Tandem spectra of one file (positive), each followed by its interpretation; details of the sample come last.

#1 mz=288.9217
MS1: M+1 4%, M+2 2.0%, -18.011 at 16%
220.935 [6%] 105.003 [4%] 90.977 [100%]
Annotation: Likely inorganic or metal-containing ion. Confidence 0.80. tR 714 s. CE 60.

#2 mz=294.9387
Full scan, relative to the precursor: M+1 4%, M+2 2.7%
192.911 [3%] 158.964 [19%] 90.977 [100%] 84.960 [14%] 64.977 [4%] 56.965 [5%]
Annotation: Likely inorganic or metal-containing ion. Confidence 0.80. tR 712 s. CE 60.

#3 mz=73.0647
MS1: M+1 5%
73.065 [100%][C4H9O+ (precursor)] 58.041 [2%] 57.034 [1%][C3H5O+ (CH4 lost)] 55.054 [16%][C4H7+ (H2O lost)] 53.039 [1%]
Annotation: Likely formula C4H8O ([M+H]+, ion C4H9O+). Confidence 0.95. tR 711 s. CE 60.
Possible structures for C4H8O [M+H]+ (probability): 0.33 Butanone, CCC(C)=O; 0.11 2-methylpropanal, CC(C)C=O; 0.56 not listed

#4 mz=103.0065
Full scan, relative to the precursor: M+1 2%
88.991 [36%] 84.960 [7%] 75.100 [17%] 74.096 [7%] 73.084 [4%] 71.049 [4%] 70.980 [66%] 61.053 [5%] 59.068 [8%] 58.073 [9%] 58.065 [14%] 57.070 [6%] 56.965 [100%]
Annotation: Reads as calcium adduct ion (CaC2H7O2+). Confidence 0.87. tR 716 s. CE 60.

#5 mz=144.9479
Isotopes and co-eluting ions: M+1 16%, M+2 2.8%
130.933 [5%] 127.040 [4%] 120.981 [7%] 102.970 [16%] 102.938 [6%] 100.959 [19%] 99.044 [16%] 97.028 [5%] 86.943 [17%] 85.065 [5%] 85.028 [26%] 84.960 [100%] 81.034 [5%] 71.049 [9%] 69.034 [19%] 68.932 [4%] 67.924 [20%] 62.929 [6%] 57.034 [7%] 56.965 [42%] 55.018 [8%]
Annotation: Likely inorganic or metal-containing ion. Confidence 0.80. tR 717 s. CE 60.

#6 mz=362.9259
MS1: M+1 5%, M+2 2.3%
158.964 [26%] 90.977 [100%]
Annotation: Reads as salt cluster ion (C5H5O10Na6+). Confidence 0.94. tR 715 s. CE 60.

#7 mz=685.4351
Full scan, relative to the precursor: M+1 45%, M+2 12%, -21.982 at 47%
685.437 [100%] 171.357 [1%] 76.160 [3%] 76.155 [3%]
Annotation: Composition C42H63NaO4P+; not identified further. This ion alone may not settle the call. tR 724 s. CE 60.

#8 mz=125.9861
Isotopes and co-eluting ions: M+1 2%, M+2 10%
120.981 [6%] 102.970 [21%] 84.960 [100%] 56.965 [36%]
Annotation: Reads as calcium adduct ion (CaC3H4NO2+). Confidence 0.65. tR 725 s. CE 60.

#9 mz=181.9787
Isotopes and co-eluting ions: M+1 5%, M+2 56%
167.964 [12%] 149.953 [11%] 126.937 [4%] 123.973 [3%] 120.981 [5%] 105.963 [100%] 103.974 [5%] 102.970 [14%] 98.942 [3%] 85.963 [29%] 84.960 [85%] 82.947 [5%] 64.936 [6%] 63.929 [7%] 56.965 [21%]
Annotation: Likely inorganic or metal-containing ion. Confidence 0.80. tR 726 s. CE 60.

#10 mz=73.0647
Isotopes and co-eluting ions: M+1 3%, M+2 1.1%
73.065 [100%][C4H9O+ (precursor)] 58.042 [2%] 57.034 [1%][C3H5O+ (CH4 lost)] 55.054 [18%][C4H7+ (H2O lost)] 53.039 [1%]
Annotation: Likely formula C4H8O ([M+H]+, ion C4H9O+). Class: Organooxygen compounds. Confidence 0.95. tR 720 s. CE 60.
Possible structures for C4H8O [M+H]+ (probability): 0.33 Butanone, CCC(C)=O; 0.11 2-methylpropanal, CC(C)C=O; 0.56 not listed

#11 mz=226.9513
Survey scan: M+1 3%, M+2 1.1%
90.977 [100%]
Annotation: Reads as salt cluster ion (C3H3O6Na4+). Confidence 0.97. tR 713 s. CE 60.

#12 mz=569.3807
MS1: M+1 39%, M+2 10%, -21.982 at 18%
569.382 [100%][C33H54NaO6+ (precursor)] 457.257 [76%][C25H38NaO6+] 345.131 [30%][C17H22NaO6+] 214.996 [2%]
Annotation: Likely Tris(2-ethylhexyl)trimellitate, CCCCC(CC)COC(=O)c1ccc(C(=O)OCC(CC)CCCC)c(C(=O)OCC(CC)CCCC)c1 or a close isomer (C33H54O6, [M+Na]+). Class: Benzene and substituted derivatives. Confidence 0.79. tR 721 s. CE 60.
Possible structures for C33H54O6 [M+Na]+ (probability): 0.12 trioctyl benzene-1,2,4-tricarboxylate, CCCCCCCCOC(=O)c1ccc(C(=O)OCCCCCCCC)c(C(=O)OCCCCCCCC)c1; 0.11 Tris(2-ethylhexyl)trimellitate, CCCCC(CC)COC(=O)c1ccc(C(=O)OCC(CC)CCCC)c(C(=O)OCC(CC)CCCC)c1; 0.07 trioctan-2-yl benzene-1,2,4-tricarboxylate, CCCCCCC(C)OC(=O)c1ccc(C(=O)OC(C)CCCCCC)c(C(=O)OC(C)CCCCCC)c1; 0.05 tris(6-methylheptyl) benzene-1,2,4-tricarboxylate, CC(C)CCCCCOC(=O)c1ccc(C(=O)OCCCCCC(C)C)c(C(=O)OCCCCCC(C)C)c1; 0.65 not listed

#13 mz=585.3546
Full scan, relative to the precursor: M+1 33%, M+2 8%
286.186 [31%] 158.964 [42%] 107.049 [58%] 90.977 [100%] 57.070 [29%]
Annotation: Composition C33H54KO6+; not identified further. This ion alone may not settle the call. Some main peaks are unassigned, so the spectrum may be mixed. tR 723 s. CE 60.

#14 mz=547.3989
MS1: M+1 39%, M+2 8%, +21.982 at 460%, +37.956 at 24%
305.139 [41%][C17H21O5+] 193.013 [100%][C9H5O5+] 165.018 [27%][C8H5O4+] 137.023 [14%][C7H5O3+] 113.132 [4%][C8H17+] 109.028 [23%][C6H5O2+] 107.013 [5%] 81.034 [22%][C5H5O+] 71.086 [16%][C5H11+] 57.070 [14%][C4H9+]
Annotation: Likely formula C33H54O6 ([M+H]+, ion C33H55O6+). Confidence 0.99. tR 721 s. CE 60.
Possible structures for C33H54O6 [M+H]+ (probability): 0.29 Tris(2-ethylhexyl)trimellitate, CCCCC(CC)COC(=O)c1ccc(C(=O)OCC(CC)CCCC)c(C(=O)OCC(CC)CCCC)c1; 0.29 trioctyl benzene-1,2,4-tricarboxylate, CCCCCCCCOC(=O)c1ccc(C(=O)OCCCCCCCC)c(C(=O)OCCCCCCCC)c1; 0.09 tris(6-methylheptyl) benzene-1,2,4-tricarboxylate, CC(C)CCCCCOC(=O)c1ccc(C(=O)OCCCCCC(C)C)c(C(=O)OCCCCCC(C)C)c1; 0.03 tris(3-ethyl-2-methylpentyl) benzene-1,2,4-tricarboxylate, CCC(CC)C(C)COC(=O)c1ccc(C(=O)OCC(C)C(CC)CC)c(C(=O)OCC(C)C(CC)CC)c1; 0.30 not listed

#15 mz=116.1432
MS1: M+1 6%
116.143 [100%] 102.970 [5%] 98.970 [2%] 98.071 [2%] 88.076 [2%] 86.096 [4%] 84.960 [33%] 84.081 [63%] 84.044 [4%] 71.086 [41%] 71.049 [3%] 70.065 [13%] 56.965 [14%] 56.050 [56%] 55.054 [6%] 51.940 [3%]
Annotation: Tentative composition C7H18N+. tR 711 s. CE 60.

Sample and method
Species: Cormus domestica
Mass spectrometer: Thermo Q Exactive Orbitrap
Study design: Fruits of Cormus domestica were analysed by metabolomics at three ripening stages after harvest to describe chemical composition and nutraceutical properties. Fruits from three trees were stored about 2 weeks per stage and sampled at T1, T2 and T3.
Extract: ethanol:water 4:1
Time: T1 (harvest ripening stage 1)
Method: positive mode, data-dependent top5 MS2
Material: fruit
Sample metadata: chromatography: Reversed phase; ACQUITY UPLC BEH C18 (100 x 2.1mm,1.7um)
Study: Metabolomics analysis of Cormus domestica (L.) fruits and the valorisation of an ethnobotanical heritage of culinary and medicinal uses in Italy
